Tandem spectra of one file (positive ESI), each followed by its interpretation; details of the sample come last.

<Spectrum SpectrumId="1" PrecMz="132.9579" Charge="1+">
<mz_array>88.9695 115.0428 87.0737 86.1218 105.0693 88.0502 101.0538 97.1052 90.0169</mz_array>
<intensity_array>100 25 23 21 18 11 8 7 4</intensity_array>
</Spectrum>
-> Reads as inorganic or metal-containing ion. A better scan would help confirm this. Observed at 395 s.

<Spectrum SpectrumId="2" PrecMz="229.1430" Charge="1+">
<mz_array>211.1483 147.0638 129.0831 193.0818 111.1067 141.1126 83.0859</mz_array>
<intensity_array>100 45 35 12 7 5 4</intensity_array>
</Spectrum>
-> Tentative composition C12H21O4+. A better scan would help confirm this. Some main peaks are unassigned, so the spectrum may be mixed. Observed at 398 s.

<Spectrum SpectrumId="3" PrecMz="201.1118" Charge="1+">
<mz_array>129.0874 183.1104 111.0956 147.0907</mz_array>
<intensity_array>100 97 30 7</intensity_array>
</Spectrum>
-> Tentative composition C10H17O4+. A better scan would help confirm this. Some main peaks are unassigned, so the spectrum may be mixed. Observed at 395 s.

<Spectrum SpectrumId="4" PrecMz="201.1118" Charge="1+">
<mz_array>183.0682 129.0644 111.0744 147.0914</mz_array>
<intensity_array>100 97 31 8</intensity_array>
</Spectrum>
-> Tentative composition C10H17O4+. A better scan would help confirm this. Some main peaks are unassigned, so the spectrum may be mixed. Observed at 398 s.

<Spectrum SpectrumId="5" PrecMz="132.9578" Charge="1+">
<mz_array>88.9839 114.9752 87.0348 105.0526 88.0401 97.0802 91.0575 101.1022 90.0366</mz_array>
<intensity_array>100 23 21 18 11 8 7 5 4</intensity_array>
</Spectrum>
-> Reads as inorganic or metal-containing ion. A better scan would help confirm this. Observed at 397 s.

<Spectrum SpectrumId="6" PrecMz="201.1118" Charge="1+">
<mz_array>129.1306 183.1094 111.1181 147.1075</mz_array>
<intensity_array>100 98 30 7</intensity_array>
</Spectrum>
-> Tentative composition C10H17O4+. A better scan would help confirm this. Some main peaks are unassigned, so the spectrum may be mixed. Observed at 394 s.

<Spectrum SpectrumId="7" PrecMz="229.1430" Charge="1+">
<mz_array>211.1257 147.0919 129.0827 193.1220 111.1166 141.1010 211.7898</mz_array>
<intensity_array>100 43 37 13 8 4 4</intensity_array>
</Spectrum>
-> Tentative composition C12H21O4+. A better scan would help confirm this. Some main peaks are unassigned, so the spectrum may be mixed. Observed at 395 s.

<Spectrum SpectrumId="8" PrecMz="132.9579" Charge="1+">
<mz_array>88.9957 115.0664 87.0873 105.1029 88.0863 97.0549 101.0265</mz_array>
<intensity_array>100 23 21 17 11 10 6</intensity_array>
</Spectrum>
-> Reads as inorganic or metal-containing ion. A better scan would help confirm this. Observed at 396 s.

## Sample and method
Organism: Homo sapiens
Acquired on: LTQ Orbitrap Velos (Thermo Scientific)
Study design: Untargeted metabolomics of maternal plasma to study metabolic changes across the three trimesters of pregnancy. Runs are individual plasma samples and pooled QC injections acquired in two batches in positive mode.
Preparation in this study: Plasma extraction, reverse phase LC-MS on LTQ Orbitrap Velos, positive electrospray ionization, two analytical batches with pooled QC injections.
Material: maternal plasma
Title: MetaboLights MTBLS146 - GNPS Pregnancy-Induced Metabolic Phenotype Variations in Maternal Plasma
